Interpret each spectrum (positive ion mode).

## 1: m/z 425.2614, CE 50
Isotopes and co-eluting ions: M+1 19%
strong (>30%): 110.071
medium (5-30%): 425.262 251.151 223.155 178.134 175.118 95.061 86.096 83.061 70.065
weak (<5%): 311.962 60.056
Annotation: Tentatively CC(C)CC(NC(=O)C(N)Cc1cnc[nH]1)C(=O)NC(CCCN=C(N)N)C(=O)O or a related isomer (C18H32N8O4, [M+H]+). (p = 0.53). Observed at 768 s.
Peak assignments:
425.262 = C18H33N8O4+ precursor
223.155 = C11H19N4O+
178.134 = C10H16N3+
175.118 = C6H15N4O2+
110.071 = C5H8N3+
95.061 = C5H7N2+
86.096 = C5H12N+
83.061 = C4H7N2+
70.065 = C4H8N+
Candidates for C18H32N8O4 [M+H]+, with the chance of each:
CC(C)CC(NC(=O)C(N)Cc1cnc[nH]1)C(=O)NC(CCCN=C(N)N)C(=O)O 17%
histidylisoleucylarginine, CCC(C)C(NC(=O)C(N)Cc1cnc[nH]1)C(=O)NC(CCCN=C(N)N)C(=O)O 11%
something else 72%

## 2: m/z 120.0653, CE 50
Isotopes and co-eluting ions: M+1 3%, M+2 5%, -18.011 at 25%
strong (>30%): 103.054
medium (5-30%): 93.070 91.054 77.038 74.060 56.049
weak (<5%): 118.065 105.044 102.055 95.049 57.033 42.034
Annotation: Composition C4H10NO3+; not identified further. Observed at 768 s.

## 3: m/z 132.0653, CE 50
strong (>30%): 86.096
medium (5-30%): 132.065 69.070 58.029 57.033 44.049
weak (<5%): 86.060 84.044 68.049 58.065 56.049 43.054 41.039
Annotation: Composition C5H10NO3+; not identified further. Much of the strong signal is not assigned to this ion. The spectrum may be mixed. Observed at 768 s.

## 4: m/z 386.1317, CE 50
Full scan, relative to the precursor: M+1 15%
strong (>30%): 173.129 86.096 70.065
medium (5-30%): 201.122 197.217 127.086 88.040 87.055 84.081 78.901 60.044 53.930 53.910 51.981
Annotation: Likely formula C12H24N3O9P ([M+H]+, ion C12H25N3O9P+). (p = 0.76). Observed at 768 s.
Peak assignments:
201.122 = C9H17N2O3+
173.129 = C8H17N2O2+
127.086 = C6H11N2O+
88.040 = C3H6NO2+
87.055 = C3H7N2O+
86.096 = C5H12N+
84.081 = C5H10N+
70.065 = C4H8N+
60.044 = C2H6NO+
Candidates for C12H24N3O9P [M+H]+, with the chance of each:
CC(C)CC(NC(=O)C(N)CO)C(=O)NC(COP(=O)(O)O)C(=O)O (in silico) 7%
CCC(C)C(NC(=O)C(N)CO)C(=O)NC(COP(=O)(O)O)C(=O)O (in silico) 4%
something else 89%

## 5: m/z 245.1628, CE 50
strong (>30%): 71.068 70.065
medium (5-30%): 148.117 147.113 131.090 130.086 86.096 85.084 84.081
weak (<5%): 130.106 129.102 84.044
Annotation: By mass alone: 130.086 C6H12NO2+, 86.096 C5H12N+, 84.081 C5H10N+, 70.065 C4H8N+. The spectrum may be mixed. Observed at 769 s.

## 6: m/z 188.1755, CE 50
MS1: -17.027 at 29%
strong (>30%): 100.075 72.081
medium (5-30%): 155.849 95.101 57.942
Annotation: Likely formula C9H21N3O ([M+H]+, ion C9H22N3O+). (p = 0.88). Observed at 769 s.
Peak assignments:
100.075 = C5H10NO+
72.081 = C4H10N+
Candidates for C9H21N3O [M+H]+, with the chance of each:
N1-Acetylspermidine, CC(=O)NCCCNCCCCN 30%
something else 70%

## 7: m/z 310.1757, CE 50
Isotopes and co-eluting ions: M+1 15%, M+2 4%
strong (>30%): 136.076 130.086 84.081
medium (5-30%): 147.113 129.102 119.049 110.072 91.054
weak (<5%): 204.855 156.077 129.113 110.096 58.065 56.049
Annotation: [M+H]+ of C15H23N3O4; probably tyrosyllysine, NCCCCC(NC(=O)C(N)Cc1ccc(O)cc1)C(=O)O or a near isomer. (p = 0.73). Observed at 770 s.
Peak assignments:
147.113 = C6H15N2O2+
136.076 = C8H10NO+
130.086 = C6H12NO2+
129.102 = C6H13N2O+
119.049 = C8H7O+
110.072 = C5H8N3+
91.054 = C7H7+
84.081 = C5H10N+
Candidates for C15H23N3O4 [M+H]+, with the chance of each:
tyrosyllysine, NCCCCC(NC(=O)C(N)Cc1ccc(O)cc1)C(=O)O 73%
something else 27%

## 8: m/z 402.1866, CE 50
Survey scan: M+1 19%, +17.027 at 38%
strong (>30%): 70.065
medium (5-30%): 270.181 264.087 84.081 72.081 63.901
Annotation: Candidate ion formulas, none certain: C17H28N3O8+ (score 0.86, explains 78%). Top candidate: [M+H]+ of C17H27N3O8. If C17H28N3O8+: peaks explained: 270.181 C13H24N3O3+, 84.081 C5H10N+, 72.081 C4H10N+, 70.065 C4H8N+. Observed at 770 s.

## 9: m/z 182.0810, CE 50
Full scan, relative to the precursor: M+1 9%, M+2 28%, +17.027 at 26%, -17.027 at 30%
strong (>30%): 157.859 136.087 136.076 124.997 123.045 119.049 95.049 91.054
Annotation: [M+H]+ of C9H11NO3, probably Tyrosine, NC(Cc1ccc(O)cc1)C(=O)O. (p = 0.89). Observed at 770 s.
Peak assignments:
136.076 = C8H10NO+ tyrosine immonium
123.045 = C7H7O2+
119.049 = C8H7O+
95.049 = C6H7O+ (piece *c1ccc(O)cc1)
91.054 = C7H7+ benzyl/tropylium
Candidates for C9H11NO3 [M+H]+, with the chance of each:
Tyrosine, NC(Cc1ccc(O)cc1)C(=O)O 89%
something else 11%

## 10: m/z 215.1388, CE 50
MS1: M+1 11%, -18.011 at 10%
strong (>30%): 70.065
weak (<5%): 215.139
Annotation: [M+H]+ of C10H18N2O3; probably H-Pro-Val-OH, CC(C)C(NC(=O)C1CCCN1)C(=O)O or a near isomer. (p = 0.78). Observed at 771 s.
Peak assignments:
215.139 = C10H19N2O3+ precursor
70.065 = C4H8N+
Candidates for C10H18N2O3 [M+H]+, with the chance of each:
H-Pro-Val-OH, CC(C)C(NC(=O)C1CCCN1)C(=O)O 78%
something else 22%

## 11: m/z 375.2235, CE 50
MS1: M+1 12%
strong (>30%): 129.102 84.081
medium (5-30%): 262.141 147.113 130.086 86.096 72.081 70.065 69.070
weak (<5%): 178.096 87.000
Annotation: Likely formula C16H30N4O6 ([M+H]+, ion C16H31N4O6+). (p = 0.99). Observed at 771 s.
Peak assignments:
147.113 = C6H15N2O2+
130.086 = C6H12NO2+
129.102 = C6H13N2O+
86.096 = C5H12N+
84.081 = C5H10N+
72.081 = C4H10N+
70.065 = C4H8N+
69.070 = C5H9+
Candidates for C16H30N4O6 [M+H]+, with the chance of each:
isoleucylaspartyllysine, CCC(C)C(N)C(=O)NC(CC(=O)O)C(=O)NC(CCCCN)C(=O)O 24%
leucylaspartyllysine, CC(C)CC(N)C(=O)NC(CC(=O)O)C(=O)NC(CCCCN)C(=O)O 7%
something else 69%

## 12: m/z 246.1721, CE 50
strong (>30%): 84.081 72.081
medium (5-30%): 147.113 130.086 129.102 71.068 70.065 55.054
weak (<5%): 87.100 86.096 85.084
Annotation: By mass alone: 84.081 C5H10N+, 72.081 C4H10N+, 70.065 C4H8N+, 55.054 C4H7+. The spectrum may be mixed. Observed at 771 s.

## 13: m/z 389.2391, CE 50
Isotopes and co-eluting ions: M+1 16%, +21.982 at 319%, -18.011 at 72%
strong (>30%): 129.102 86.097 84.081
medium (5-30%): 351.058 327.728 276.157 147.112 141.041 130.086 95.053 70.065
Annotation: Tentatively Lys-Ile-Glu, CCC(C)C(NC(=O)C(N)CCCCN)C(=O)NC(CCC(=O)O)C(=O)O or a related isomer (C17H32N4O6, [M+H]+). (p = 0.50). Observed at 771 s.
Peak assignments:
147.112 = C6H15N2O2+
141.041 = C4H5N4O2+
130.086 = C6H12NO2+
129.102 = C6H13N2O+
86.097 = C5H12N+
84.081 = C5H10N+
70.065 = C4H8N+
Candidates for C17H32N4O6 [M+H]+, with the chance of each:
Lys-Ile-Glu, CCC(C)C(NC(=O)C(N)CCCCN)C(=O)NC(CCC(=O)O)C(=O)O 30%
Lys-Leu-Glu, CC(C)CC(NC(=O)C(N)CCCCN)C(=O)NC(CCC(=O)O)C(=O)O 11%
something else 59%

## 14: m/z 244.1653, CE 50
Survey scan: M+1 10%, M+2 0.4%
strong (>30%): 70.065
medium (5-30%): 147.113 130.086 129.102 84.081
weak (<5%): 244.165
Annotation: Tentatively Lysylproline, NCCCCC(N)C(=O)N1CCCC1C(=O)O or a related isomer (C11H21N3O3, [M+H]+). (p = 0.50). Observed at 771 s.
Peak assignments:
244.165 = C11H22N3O3+ precursor
147.113 = C6H15N2O2+
130.086 = C6H12NO2+
129.102 = C6H13N2O+
84.081 = C5H10N+
70.065 = C4H8N+
Candidates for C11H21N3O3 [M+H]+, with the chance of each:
Lysylproline, NCCCCC(N)C(=O)N1CCCC1C(=O)O 17%
prolyllysine, NCCCCC(NC(=O)C1CCCN1)C(=O)O 14%
something else 69%

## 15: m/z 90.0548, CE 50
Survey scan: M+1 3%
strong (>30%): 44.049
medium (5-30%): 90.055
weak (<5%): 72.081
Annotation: Tentatively Alanine, CC(N)C(=O)O (C3H7NO2, [M+H]+). (p = 0.51). Observed at 772 s.
Peak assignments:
90.055 = C3H8NO2+ precursor
44.049 = C2H6N+
Candidates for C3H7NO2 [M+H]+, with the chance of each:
Alanine, CC(N)C(=O)O 51%
Sarcosine, CNCC(=O)O 13%
something else 36%

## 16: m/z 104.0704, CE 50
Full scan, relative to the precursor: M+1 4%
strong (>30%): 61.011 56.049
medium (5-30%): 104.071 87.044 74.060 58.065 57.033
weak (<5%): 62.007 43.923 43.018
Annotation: Likely formula C4H9NO2 ([M+H]+, ion C4H10NO2+). (p = 0.86). Observed at 772 s.
Peak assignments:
104.071 = C4H10NO2+ precursor
87.044 = C4H7O2+
74.060 = C3H8NO+
58.065 = C3H8N+
57.033 = C3H5O+
56.049 = C3H6N+
Candidates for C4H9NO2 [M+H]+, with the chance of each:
(3-aminooxetan-3-yl)methanol, NC1(CO)COC1 11%
something else 89%

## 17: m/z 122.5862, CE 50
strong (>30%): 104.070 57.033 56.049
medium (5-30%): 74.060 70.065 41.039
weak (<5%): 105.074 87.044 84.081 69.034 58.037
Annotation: No annotation. The spectrum may be mixed. Observed at 772 s.

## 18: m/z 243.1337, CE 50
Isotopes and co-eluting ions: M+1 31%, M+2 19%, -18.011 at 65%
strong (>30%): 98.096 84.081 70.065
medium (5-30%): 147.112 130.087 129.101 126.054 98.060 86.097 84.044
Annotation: By mass alone: 147.112 C6H15N2O2+, 98.096 C6H12N+, 98.060 C5H8NO+, 86.097 C5H12N+, 84.081 C5H10N+, 84.044 C4H6NO+, 70.065 C4H8N+. Observed at 772 s.

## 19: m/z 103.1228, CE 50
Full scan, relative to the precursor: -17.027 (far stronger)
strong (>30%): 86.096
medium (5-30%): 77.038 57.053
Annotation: [M+H]+ of C5H14N2, probably Cadaverine, NCCCCCN. (p = 0.83). Observed at 772 s.
Peak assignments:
86.096 = C5H12N+
Candidates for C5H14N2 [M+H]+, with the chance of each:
Cadaverine, NCCCCCN 83%
something else 17%

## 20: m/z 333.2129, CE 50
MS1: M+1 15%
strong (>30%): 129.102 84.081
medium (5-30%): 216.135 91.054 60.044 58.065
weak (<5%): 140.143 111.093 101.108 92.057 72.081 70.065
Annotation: Tentatively Ser-Lys-Val, CC(C)C(NC(=O)C(CCCCN)NC(=O)C(N)CO)C(=O)O or a related isomer (C14H28N4O5, [M+H]+). Likely class: Polypeptides. (p = 0.57). Observed at 772 s.
Peak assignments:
129.102 = C6H13N2O+
91.054 = C7H7+
84.081 = C5H10N+
72.081 = C4H10N+
60.044 = C2H6NO+
58.065 = C3H8N+
Candidates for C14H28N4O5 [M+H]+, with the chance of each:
Ser-Lys-Val, CC(C)C(NC(=O)C(CCCCN)NC(=O)C(N)CO)C(=O)O 57%
something else 43%

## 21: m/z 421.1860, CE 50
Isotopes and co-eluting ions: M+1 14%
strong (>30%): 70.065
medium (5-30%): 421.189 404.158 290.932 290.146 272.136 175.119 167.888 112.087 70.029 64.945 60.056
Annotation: Tentatively Arg-Asp-Met, CSCCC(NC(=O)C(CC(=O)O)NC(=O)C(N)CCCN=C(N)N)C(=O)O or a related isomer (C15H28N6O6S, [M+H]+). Likely class: Polypeptides. (p = 0.58). Observed at 773 s.
Peak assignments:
421.189 = C15H29N6O6S+ precursor
290.146 = C10H20N5O5+
175.119 = C6H15N4O2+
112.087 = C5H10N3+
70.065 = C4H8N+
70.029 = C3H4NO+
Candidates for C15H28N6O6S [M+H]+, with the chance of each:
Arg-Asp-Met, CSCCC(NC(=O)C(CC(=O)O)NC(=O)C(N)CCCN=C(N)N)C(=O)O 58%
something else 42%

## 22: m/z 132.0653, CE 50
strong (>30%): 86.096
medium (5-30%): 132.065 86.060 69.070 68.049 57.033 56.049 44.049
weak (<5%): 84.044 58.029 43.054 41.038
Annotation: Composition C5H10NO3+; not identified further. Much of the strong signal is not assigned to this ion. The spectrum may be mixed. Observed at 773 s.

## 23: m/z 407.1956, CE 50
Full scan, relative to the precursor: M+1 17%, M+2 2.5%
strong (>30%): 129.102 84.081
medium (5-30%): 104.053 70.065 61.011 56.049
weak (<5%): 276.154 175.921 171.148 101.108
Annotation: Tentatively Lys-Glu-Met, CSCCC(NC(=O)C(CCC(=O)O)NC(=O)C(N)CCCCN)C(=O)O or a related isomer (C16H30N4O6S, [M+H]+). Likely class: Polypeptides. (p = 0.61). Observed at 773 s.
Peak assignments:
276.154 = C15H22N3S+
129.102 = C6H13N2O+
104.053 = C4H10NS+
84.081 = C5H10N+
70.065 = C4H8N+
61.011 = C2H5S+
56.049 = C3H6N+
Candidates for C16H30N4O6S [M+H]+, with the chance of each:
Lys-Glu-Met, CSCCC(NC(=O)C(CCC(=O)O)NC(=O)C(N)CCCCN)C(=O)O 61%
something else 39%

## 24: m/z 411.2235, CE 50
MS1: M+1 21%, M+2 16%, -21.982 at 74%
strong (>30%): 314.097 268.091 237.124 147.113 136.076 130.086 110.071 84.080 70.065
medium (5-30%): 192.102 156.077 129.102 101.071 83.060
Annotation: Tentatively Thr-Tyr-Lys, CC(O)C(N)C(=O)NC(Cc1ccc(O)cc1)C(=O)NC(CCCCN)C(=O)O or a related isomer (C19H30N4O6, [M+H]+). (p = 0.52). Observed at 773 s.
Peak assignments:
237.124 = C12H17N2O3+
192.102 = C11H14NO2+
156.077 = C6H10N3O2+
147.113 = C6H15N2O2+
136.076 = C8H10NO+
130.086 = C6H12NO2+
129.102 = C6H13N2O+
110.071 = C5H8N3+
101.071 = C4H9N2O+
84.080 = C5H10N+
83.060 = C4H7N2+
70.065 = C4H8N+
Candidates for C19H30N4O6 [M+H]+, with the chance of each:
Thr-Tyr-Lys, CC(O)C(N)C(=O)NC(Cc1ccc(O)cc1)C(=O)NC(CCCCN)C(=O)O 52%
something else 48%

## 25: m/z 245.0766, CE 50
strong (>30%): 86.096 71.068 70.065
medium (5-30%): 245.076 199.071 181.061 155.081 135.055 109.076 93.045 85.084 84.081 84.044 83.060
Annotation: Likely formula C9H12N2O6 ([M+H]+, ion C9H13N2O6+). (p = 0.79) The spectrum may be mixed. Observed at 773 s.
Peak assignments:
245.076 = C9H13N2O6+ precursor
199.071 = C8H11N2O4+
181.061 = C8H9N2O3+
155.081 = C7H11N2O2+
135.055 = C7H7N2O+
109.076 = C6H9N2+
93.045 = C5H5N2+
84.081 = C5H10N+
84.044 = C4H6NO+
83.060 = C4H7N2+
70.065 = C4H8N+

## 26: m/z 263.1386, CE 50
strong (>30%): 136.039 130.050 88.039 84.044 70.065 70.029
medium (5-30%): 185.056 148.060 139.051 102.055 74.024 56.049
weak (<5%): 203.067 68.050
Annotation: Likely formula C14H18N2O3 ([M+H]+, ion C14H19N2O3+). (p = 0.87) The spectrum may be mixed. Observed at 774 s.
Peak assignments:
139.051 = C6H7N2O2+
136.039 = C7H6NO2+
130.050 = C5H8NO3+
102.055 = C4H8NO2+
88.039 = C3H6NO2+
84.044 = C4H6NO+
74.024 = C2H4NO2+
70.065 = C4H8N+
70.029 = C3H4NO+
68.050 = C4H6N+
56.049 = C3H6N+
Candidates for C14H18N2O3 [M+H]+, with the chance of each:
Prolylyphenylalanine, O=C(O)C(Cc1ccccc1)NC(=O)C1CCCN1 36%
something else 64%

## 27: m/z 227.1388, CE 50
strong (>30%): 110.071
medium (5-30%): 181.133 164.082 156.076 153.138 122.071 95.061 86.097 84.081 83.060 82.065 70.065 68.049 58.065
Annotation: Likely formula C11H18N2O3 ([M+H]+, ion C11H19N2O3+). Much of the strong signal is not assigned to this ion. The spectrum may be mixed. Observed at 774 s.

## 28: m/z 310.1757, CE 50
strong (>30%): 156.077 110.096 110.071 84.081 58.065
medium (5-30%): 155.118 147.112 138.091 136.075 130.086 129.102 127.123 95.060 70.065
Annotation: Likely formula C15H23N3O4 ([M+H]+, ion C15H24N3O4+). A better scan would help confirm this. (p = 0.73) The spectrum may be mixed. Observed at 774 s.
Peak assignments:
156.077 = C6H10N3O2+
155.118 = C8H15N2O+
147.112 = C6H15N2O2+
138.091 = C8H12NO+
136.075 = C8H10NO+
130.086 = C6H12NO2+
129.102 = C6H13N2O+
127.123 = C7H15N2+
110.096 = C7H12N+
110.071 = C5H8N3+
95.060 = C5H7N2+
84.081 = C5H10N+
70.065 = C4H8N+
58.065 = C3H8N+

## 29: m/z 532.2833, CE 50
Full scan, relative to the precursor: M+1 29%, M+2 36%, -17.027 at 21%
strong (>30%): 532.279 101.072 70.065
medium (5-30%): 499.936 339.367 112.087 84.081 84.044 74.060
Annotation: By mass alone: 84.081 C5H10N+, 74.060 C3H8NO+, 70.065 C4H8N+. Observed at 775 s.

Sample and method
Mass spectrometer: Thermo Orbitrap Exploris 240
This injection: run type: pooled QC; material: Bacterial cells
Title: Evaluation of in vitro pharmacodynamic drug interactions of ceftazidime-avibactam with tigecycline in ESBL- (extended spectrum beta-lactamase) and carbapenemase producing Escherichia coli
